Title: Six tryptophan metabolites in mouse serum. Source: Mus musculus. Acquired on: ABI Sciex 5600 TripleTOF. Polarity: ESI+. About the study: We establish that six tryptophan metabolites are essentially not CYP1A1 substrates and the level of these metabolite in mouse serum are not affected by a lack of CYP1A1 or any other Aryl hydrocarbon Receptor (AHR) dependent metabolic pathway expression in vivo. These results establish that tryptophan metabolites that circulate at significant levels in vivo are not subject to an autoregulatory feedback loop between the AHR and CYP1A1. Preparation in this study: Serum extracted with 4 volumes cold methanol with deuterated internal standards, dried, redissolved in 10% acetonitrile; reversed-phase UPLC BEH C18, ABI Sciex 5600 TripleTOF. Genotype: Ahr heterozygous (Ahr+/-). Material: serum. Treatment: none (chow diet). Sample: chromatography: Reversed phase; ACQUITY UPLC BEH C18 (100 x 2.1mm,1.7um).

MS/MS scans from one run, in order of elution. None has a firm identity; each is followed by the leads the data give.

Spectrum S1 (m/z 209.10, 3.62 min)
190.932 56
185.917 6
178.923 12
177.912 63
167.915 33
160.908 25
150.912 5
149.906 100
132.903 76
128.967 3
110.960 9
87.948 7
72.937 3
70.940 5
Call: Reads as inorganic or metal-containing ion. (p = 0.80)

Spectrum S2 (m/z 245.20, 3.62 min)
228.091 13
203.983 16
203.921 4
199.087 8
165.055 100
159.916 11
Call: Reads as inorganic or metal-containing ion. A better scan would help confirm this. (p = 0.78)

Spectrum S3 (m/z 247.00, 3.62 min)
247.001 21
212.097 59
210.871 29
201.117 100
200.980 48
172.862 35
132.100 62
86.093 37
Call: Reads as inorganic or metal-containing ion. A better scan would help confirm this. (p = 0.78)

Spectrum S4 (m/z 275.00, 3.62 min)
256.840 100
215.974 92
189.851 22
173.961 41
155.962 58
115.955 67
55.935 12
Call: Reads as inorganic or metal-containing ion. A better scan would help confirm this. (p = 0.78)

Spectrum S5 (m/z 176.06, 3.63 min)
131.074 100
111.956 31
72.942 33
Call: Reads as inorganic or metal-containing ion. A better scan would help confirm this. (p = 0.78)

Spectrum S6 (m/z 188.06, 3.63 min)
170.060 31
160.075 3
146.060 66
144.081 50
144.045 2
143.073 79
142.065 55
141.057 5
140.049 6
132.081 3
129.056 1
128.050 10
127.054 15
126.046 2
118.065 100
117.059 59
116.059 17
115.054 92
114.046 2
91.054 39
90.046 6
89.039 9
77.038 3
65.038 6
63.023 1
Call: Reads as inorganic or metal-containing ion. A better scan would help confirm this. (p = 0.78)

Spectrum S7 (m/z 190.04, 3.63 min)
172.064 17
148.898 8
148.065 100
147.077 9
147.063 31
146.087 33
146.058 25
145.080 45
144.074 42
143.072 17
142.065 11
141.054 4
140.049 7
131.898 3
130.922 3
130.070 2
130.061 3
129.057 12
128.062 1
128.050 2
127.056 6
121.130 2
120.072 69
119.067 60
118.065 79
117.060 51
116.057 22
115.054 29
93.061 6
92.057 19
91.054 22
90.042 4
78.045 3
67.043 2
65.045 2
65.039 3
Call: Reads as inorganic or metal-containing ion. A better scan would help confirm this. (p = 0.78)

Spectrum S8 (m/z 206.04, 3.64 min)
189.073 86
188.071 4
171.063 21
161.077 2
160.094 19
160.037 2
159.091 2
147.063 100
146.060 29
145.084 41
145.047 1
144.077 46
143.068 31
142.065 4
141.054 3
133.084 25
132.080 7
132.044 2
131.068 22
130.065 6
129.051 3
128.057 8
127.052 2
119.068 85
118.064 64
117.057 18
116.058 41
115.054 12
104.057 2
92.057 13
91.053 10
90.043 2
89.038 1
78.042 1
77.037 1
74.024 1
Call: By mass alone: 130.065 C9H8N+, 115.054 C9H7+. The spectrum may be mixed.

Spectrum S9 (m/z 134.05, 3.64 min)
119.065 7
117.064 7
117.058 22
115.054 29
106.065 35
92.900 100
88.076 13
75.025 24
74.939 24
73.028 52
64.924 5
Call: Reads as inorganic or metal-containing ion. A better scan would help confirm this. (p = 0.78)

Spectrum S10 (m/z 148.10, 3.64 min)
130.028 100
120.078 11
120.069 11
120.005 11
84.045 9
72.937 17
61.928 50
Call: Reads as inorganic or metal-containing ion. A better scan would help confirm this. (p = 0.78)

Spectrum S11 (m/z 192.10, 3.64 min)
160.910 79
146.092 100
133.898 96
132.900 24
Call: Reads as inorganic or metal-containing ion. A better scan would help confirm this. (p = 0.78)

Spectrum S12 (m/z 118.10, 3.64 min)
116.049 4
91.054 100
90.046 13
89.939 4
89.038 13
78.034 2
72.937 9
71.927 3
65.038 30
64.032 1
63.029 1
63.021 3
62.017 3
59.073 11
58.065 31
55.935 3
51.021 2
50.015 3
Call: Not annotated.

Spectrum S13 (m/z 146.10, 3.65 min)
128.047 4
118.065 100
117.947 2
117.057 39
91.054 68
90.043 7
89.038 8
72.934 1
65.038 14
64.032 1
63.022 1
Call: Reads as inorganic or metal-containing ion. A better scan would help confirm this. (p = 0.78)

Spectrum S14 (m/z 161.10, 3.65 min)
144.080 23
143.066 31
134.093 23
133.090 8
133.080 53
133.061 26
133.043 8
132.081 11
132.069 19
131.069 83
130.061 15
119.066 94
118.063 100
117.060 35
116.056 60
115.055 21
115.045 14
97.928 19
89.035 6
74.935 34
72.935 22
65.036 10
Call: Reads as inorganic or metal-containing ion. A better scan would help confirm this. (p = 0.78)

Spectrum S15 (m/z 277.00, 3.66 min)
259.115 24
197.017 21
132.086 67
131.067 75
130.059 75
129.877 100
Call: Reads as inorganic or metal-containing ion. A better scan would help confirm this. (p = 0.78)
